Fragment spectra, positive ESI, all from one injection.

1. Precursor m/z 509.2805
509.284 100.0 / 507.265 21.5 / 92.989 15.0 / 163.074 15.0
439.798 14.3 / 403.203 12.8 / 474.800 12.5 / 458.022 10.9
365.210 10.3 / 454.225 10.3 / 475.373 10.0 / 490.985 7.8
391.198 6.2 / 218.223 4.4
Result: Tentative composition C29H43NaO4P+. Another ion of the same compound would help confirm this. tR 7.0 min.

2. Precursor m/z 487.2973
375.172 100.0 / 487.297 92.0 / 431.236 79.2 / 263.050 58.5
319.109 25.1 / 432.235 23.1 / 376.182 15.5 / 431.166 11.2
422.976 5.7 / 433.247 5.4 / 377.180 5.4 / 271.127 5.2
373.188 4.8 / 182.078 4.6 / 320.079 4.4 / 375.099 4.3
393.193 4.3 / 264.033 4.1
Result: [M+H]+ of C29H43O4P; best candidate, uncertain: CC(C)(C)c1cc2c(c(C(C)(C)C)c1)OP(=O)(O)Oc1c(cc(C(C)(C)C)cc1C(C)(C)C)C2. Class: Organic phosphoric acids and derivatives. tR 6.9 min.
Peaks:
- 319.109 C17H20O4P+
- 373.188 C22H30O3P+
- 375.172 C21H28O4P+
- 431.236 C25H36O4P+
- 433.247 C25H38O4P+
- 487.297 C29H44O4P+ (precursor)
Ranked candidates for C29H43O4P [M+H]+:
- CC(C)(C)c1cc2c(c(C(C)(C)C)c1)OP(=O)(O)Oc1c(cc(C(C)(C)C)cc1C(C)(C)C)C2, p=54%
- COP1(=O)Oc2c(cc(C(C)(C)C)cc2C(C)(C)C)-c2cc(C(C)(C)C)cc(C(C)(C)C)c2O1, p=3%
- CC(C)(C)c1cc(C(C)(C)C)c2cc1Cc1cc(c(C(C)(C)C)cc1C(C)(C)C)OP(=O)(O)O2, p=3%
- not listed, p=40%

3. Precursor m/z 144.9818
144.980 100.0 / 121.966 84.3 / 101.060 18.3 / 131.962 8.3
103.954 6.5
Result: Reads as iron adduct ion (FeC3H7NO2+). tR 6.9 min.

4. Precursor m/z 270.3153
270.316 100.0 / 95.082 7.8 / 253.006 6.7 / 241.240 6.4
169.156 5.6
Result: Tentative composition C18H40N+. tR 6.8 min.

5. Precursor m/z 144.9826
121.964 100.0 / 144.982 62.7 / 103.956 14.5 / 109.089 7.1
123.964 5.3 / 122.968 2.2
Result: Tentative composition C5H2N2NaS+. A better scan would help confirm this. Some main peaks are unassigned, so the spectrum may be mixed. tR 6.9 min.

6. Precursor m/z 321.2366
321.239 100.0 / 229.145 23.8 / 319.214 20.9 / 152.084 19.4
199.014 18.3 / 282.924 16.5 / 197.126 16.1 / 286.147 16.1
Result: Tentative composition C18H34NaO3+. Another ion of the same compound would help confirm this. tR 6.6 min.

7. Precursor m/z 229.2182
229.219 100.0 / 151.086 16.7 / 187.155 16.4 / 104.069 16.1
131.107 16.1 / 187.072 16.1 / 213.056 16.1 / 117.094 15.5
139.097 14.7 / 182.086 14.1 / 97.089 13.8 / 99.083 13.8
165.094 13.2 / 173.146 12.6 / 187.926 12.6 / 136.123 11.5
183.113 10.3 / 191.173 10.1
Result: Tentative composition C14H29O2+. A better scan would help confirm this. Some main peaks are unassigned, so the spectrum may be mixed. tR 7.0 min.

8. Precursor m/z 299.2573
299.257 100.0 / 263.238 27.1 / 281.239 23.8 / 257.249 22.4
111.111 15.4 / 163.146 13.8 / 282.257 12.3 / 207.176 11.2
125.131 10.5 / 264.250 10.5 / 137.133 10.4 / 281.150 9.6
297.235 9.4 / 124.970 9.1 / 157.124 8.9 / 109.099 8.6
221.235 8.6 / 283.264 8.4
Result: Tentative composition C18H35O3+. tR 6.5 min.

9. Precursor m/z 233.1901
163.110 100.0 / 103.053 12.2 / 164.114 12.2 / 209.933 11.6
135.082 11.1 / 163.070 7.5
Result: Ion formula C16H25O+; adduct and structure open. A better scan would help confirm this. tR 6.2 min.
Peaks:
- 103.053 C8H7+
- 135.082 C9H11O+
- 163.110 C11H15O+

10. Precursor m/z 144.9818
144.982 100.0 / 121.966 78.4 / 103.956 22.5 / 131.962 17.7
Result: Reads as inorganic or metal-containing ion. tR 6.9 min.

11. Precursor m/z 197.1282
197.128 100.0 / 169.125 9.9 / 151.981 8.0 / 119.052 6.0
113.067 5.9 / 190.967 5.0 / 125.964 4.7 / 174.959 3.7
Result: Tentative composition C10H17N2O2+. A better scan would help confirm this. tR 6.3 min.

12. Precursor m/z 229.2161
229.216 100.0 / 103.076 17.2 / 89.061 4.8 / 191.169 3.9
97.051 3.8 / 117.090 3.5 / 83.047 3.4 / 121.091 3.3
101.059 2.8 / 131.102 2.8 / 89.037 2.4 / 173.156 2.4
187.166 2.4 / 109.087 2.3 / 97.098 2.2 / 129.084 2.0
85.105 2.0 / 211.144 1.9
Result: C14H29O2+; most likely C14H28O2 as [M+H]+. No structure assigned. tR 7.0 min.

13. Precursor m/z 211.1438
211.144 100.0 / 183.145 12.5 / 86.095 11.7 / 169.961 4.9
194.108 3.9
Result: Tentative composition C11H19N2O2+. tR 6.8 min.

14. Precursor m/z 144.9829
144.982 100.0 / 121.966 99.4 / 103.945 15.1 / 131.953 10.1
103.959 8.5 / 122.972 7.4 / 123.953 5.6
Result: Tentative composition C5H2N2NaS+. Some main peaks are unassigned, so the spectrum may be mixed. tR 6.8 min.

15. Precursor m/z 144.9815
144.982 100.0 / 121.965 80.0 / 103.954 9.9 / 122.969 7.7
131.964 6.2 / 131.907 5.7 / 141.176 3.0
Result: Reads as inorganic or metal-containing ion. tR 6.8 min.

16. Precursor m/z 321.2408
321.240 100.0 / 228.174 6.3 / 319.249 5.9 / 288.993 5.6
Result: Tentative composition C20H33O3+. A better scan would help confirm this. tR 6.9 min.

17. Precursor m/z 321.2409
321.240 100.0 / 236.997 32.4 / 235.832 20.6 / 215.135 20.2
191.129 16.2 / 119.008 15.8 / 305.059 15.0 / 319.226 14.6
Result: Ion formula C18H34NaO3+; adduct and structure open. Another ion of the same compound would help confirm this. tR 6.7 min.

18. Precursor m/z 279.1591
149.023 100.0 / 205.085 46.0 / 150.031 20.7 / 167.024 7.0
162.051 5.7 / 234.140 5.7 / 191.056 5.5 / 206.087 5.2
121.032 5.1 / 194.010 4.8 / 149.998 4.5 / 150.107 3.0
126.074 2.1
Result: C16H23O4+; most likely C16H22O4 as [M+H]+. No structure assigned. A better scan would help confirm this. tR 6.3 min.
Peaks:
- 149.023 C8H5O3+
- 205.085 C12H13O3+
Ranked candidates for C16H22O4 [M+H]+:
- Diisobutyl phthalate, CC(C)COC(=O)c1ccccc1C(=O)OCC(C)C, p=10%
- Octyl hydrogen phthalate, CCCCCCCCOC(=O)c1ccccc1C(=O)O, p=6%
- Butyl isobutyl phthalate, CCCCOC(=O)c1ccccc1C(=O)OCC(C)C, p=5%
- 1-O-ethyl 2-O-(2-ethylbutyl) benzene-1,2-dicarboxylate, CCOC(=O)c1ccccc1C(=O)OCC(CC)CC (in silico), p=5%
- Dibutyl phthalate, CCCCOC(=O)c1ccccc1C(=O)OCCCC, p=5%
- not listed, p=69%

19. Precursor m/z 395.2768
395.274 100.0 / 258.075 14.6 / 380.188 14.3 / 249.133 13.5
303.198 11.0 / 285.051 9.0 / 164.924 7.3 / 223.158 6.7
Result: Tentative composition C21H40NaO5+. Another ion of the same compound would help confirm this. tR 6.4 min.

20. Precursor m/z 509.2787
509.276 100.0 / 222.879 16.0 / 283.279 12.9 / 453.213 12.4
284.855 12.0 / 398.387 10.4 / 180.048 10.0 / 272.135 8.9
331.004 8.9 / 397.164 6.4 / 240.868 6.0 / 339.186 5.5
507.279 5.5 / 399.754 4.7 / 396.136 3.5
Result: Tentative composition C29H43NaO4P+. Another ion of the same compound would help confirm this. tR 6.9 min.

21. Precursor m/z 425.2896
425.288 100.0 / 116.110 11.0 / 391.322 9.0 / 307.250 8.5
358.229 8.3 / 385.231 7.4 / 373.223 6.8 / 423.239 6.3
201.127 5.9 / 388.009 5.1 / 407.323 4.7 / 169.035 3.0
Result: Tentative composition C22H42NaO6+. Another ion of the same compound would help confirm this. tR 6.8 min.

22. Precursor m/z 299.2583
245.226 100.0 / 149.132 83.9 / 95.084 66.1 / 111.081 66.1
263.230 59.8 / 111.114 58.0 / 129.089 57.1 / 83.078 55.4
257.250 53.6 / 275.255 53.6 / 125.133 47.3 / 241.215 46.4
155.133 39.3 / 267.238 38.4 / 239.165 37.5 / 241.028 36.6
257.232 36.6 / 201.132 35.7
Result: Mass differences fit C2H2O to 257.250, 3 H2O to 245.226. Candidate ion formulas, none certain: C18H35O3+ (score 0.76, explains 45%). Under C18H35O3+: assigned ions: 257.250 C16H33O2+, 245.226 C18H29+, 241.215 C15H29O2+, 149.132 C11H17+, 125.133 C9H17+, 111.081 C7H11O+, 95.084 C7H11+. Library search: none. tR 6.8 min.

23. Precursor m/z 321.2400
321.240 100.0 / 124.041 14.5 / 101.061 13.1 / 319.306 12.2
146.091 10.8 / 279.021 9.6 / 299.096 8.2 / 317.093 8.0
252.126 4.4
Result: Tentative composition C18H34NaO3+. Another ion of the same compound would help confirm this. tR 6.7 min.

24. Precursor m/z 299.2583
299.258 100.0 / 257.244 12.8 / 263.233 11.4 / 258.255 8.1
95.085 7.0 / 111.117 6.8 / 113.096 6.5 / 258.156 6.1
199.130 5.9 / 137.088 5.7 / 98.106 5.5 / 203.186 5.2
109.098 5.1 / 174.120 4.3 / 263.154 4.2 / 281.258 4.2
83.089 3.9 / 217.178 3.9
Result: Ion formula C18H35O3+; adduct and structure open. A better scan would help confirm this. tR 6.5 min.

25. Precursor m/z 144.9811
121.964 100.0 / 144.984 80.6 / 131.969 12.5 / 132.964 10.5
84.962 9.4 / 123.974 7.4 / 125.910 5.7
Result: Reads as inorganic or metal-containing ion. tR 7.0 min.

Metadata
Species: Staphylococcus epidermidis
Acquired on: maXis
Medium: Tryptic Soy Broth
Extract: methanol
Material: bacterial culture supernatant extract
Setting: healthy human skin isolate
Dataset: Staphylococcus healthy skin isolates
MassIVE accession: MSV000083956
